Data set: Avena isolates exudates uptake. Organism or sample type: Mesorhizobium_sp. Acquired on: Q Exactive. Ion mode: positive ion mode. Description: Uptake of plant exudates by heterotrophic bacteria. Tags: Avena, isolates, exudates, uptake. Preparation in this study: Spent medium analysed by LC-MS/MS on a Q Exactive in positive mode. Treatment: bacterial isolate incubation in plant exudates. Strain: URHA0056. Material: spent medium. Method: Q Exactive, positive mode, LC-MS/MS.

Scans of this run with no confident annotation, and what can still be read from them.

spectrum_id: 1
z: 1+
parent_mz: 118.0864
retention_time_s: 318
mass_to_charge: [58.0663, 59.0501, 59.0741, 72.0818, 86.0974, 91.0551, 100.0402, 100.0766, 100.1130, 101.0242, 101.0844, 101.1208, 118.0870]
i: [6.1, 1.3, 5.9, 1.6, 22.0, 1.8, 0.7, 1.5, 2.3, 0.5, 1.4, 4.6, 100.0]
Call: Fragments with one fitting formula: 100.0766 C5H10NO+, 86.0974 C5H12N+, 72.0818 C4H10N+, 59.0501 C3H7O+. Often a marker: 86.0974 (leucine or isoleucine immonium); isomers are possible. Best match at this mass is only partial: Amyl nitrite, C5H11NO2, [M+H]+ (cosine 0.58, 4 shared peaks).

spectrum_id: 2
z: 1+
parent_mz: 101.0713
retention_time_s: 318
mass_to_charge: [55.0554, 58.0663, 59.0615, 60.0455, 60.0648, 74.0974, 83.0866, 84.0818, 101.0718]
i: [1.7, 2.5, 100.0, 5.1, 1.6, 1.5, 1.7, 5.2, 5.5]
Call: No confident match or formula.

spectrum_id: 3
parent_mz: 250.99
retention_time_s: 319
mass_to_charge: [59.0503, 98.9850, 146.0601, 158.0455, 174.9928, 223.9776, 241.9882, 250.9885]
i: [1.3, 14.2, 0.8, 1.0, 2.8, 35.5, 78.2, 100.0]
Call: Likely inorganic or metal-containing ion. (p = 0.80)

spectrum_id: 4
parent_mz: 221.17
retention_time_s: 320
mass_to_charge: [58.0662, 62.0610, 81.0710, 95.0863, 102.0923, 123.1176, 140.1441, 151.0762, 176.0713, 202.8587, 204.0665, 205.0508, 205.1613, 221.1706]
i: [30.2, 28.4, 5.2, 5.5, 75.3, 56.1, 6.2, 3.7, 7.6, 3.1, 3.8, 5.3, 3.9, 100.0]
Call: Fragments with one fitting formula: 102.0923 C5H12NO+, 62.0610 C2H8NO+, 58.0662 C3H8N+.

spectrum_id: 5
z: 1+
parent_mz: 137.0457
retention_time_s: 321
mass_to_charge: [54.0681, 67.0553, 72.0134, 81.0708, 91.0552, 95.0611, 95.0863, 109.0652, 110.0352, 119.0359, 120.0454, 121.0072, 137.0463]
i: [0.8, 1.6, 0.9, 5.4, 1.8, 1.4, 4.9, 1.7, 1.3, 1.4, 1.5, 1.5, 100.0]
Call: Fragments with one fitting formula: 110.0352 C4H4N3O+, 67.0553 C5H7+.

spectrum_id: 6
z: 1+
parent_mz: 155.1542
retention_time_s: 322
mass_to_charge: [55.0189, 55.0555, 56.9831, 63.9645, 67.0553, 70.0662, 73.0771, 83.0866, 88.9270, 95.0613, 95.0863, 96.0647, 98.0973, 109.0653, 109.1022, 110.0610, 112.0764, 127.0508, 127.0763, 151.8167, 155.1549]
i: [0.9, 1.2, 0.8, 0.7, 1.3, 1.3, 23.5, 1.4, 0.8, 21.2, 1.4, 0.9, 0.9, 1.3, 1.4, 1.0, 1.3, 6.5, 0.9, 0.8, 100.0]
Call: Fragments with one fitting formula: 109.1022 C8H13+, 95.0863 C7H11+, 83.0866 C6H11+, 73.0771 C3H9N2+, 70.0662 C4H8N+, 67.0553 C5H7+.

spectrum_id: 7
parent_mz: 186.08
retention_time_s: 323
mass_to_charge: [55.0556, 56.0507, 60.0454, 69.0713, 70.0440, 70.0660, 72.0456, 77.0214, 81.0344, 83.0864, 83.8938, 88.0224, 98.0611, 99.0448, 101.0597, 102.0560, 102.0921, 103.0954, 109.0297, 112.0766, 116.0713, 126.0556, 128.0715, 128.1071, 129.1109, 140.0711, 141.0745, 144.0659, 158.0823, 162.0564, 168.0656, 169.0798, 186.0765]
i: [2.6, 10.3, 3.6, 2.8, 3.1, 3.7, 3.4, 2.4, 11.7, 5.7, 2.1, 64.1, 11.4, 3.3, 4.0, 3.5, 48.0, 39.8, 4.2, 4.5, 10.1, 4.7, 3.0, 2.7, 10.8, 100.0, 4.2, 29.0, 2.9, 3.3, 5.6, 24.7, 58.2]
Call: Fragments with one fitting formula: 83.0864 C6H11+.

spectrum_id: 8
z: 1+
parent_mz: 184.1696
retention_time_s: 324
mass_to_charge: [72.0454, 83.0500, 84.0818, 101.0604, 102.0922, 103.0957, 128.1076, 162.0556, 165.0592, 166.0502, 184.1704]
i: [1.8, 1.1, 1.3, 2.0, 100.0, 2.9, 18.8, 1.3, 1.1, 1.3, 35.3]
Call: Fragments with one fitting formula: 128.1076 C7H14NO+, 102.0922 C5H12NO+.

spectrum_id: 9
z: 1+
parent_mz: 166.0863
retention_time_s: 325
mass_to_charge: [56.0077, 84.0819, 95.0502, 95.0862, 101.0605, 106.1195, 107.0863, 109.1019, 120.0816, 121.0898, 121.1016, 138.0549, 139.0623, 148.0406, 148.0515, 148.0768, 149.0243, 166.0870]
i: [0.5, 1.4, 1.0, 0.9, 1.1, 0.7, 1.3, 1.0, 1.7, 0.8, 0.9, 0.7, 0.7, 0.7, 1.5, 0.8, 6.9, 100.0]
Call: Fragments with one fitting formula: 120.0816 C8H10N+, 107.0863 C8H11+, 101.0605 C5H9O2+, 95.0862 C7H11+, 95.0502 C6H7O+. Often a marker: 120.0816 (phenylalanine immonium); isomers are possible.

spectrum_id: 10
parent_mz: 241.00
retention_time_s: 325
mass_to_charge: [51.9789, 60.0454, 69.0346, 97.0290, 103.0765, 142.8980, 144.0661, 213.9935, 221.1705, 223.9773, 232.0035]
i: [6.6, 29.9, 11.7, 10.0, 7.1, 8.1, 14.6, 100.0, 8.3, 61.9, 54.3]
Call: Fragments with one fitting formula: 97.0290 C5H5O2+, 69.0346 C4H5O+.

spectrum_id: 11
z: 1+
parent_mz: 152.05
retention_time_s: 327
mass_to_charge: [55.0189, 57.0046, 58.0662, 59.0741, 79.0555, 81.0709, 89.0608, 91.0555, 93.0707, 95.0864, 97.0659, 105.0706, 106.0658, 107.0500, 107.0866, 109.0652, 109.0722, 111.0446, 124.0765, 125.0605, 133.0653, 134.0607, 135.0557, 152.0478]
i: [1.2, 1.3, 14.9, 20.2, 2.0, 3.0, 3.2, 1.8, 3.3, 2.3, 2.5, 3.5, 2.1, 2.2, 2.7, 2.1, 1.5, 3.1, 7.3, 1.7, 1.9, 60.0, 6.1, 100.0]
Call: Fragments with one fitting formula: 89.0608 C4H9O2+.

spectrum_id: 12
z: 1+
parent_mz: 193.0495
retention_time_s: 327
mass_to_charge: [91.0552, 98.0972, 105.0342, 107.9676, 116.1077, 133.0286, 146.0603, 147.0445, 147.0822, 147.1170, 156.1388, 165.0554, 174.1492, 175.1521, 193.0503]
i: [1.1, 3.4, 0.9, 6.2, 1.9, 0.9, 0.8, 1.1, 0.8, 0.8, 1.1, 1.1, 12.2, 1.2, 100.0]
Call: Fragments with one fitting formula: 91.0552 C7H7+.

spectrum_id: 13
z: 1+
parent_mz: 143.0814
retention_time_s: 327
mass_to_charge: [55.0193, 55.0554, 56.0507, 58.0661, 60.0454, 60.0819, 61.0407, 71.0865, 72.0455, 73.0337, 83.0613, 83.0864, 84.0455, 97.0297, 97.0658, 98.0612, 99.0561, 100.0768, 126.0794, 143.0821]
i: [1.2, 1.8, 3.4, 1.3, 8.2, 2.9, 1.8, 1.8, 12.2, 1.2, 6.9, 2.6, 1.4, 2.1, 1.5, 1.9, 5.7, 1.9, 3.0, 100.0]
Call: The ion at 72.0455 would be the monomer if this is a proton-bound dimer. Fragments with one fitting formula: 100.0768 C5H10NO+, 99.0561 C4H7N2O+, 98.0612 C5H8NO+, 97.0658 C6H9O+, 84.0455 C4H6NO+, 83.0613 C4H7N2+, 71.0865 C5H11+, 60.0454 C2H6NO+, 58.0661 C3H8N+.

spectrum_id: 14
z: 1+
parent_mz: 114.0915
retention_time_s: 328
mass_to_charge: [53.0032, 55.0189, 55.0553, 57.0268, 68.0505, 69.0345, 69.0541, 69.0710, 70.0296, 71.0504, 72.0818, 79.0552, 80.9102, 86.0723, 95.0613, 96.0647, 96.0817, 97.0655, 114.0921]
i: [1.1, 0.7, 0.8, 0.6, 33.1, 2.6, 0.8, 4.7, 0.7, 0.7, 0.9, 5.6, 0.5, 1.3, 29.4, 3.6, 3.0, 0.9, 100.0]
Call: Fragments with one fitting formula: 96.0817 C6H10N+, 69.0710 C5H9+, 69.0345 C4H5O+, 68.0505 C4H6N+.

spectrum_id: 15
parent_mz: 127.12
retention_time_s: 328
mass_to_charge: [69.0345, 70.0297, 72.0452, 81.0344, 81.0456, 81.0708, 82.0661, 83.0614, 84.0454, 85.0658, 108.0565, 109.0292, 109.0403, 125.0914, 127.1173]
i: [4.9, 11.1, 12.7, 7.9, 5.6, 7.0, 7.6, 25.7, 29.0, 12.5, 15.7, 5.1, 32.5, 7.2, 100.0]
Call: Unassigned.

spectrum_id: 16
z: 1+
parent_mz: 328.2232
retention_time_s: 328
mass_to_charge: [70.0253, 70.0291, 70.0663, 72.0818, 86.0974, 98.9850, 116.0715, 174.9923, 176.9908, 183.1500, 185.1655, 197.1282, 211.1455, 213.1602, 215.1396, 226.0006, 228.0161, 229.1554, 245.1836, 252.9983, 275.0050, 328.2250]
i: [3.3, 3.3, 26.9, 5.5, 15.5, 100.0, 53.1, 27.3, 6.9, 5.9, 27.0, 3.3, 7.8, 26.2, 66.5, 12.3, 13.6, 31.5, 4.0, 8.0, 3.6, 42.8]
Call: Fragments with one fitting formula: 116.0715 C5H10NO2+, 86.0974 C5H12N+, 72.0818 C4H10N+. Often a marker: 86.0974 (leucine or isoleucine immonium); isomers are possible.
